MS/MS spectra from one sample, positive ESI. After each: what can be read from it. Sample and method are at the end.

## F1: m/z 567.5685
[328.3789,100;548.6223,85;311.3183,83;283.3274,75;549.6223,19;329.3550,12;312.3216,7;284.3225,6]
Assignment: Best ion formula, uncertain: C36H73N2O2+. The selected precursor is its M+2 isotope peak. Retention 60.3 min.

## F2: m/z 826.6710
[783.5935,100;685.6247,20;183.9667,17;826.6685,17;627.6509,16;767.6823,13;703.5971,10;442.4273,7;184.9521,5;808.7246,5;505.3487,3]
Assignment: Best ion formula, uncertain: C48H92NO9+. A better scan would help confirm this. Much of the strong signal is not assigned to this ion. Retention 60.5 min.

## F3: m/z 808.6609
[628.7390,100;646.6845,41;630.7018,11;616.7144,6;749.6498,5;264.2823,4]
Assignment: Best ion formula, uncertain: C48H90NO8+. Much of the strong signal is not assigned to this ion. Retention 60.5 min.

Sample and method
Species: Homo sapiens
Mass spectrometer: LTQ Orbitrap Velos
Treatment: mock infection
Material: Calu-3 2B4 cells
Method: lipidomics, positive mode
Time: 24 hours
Study: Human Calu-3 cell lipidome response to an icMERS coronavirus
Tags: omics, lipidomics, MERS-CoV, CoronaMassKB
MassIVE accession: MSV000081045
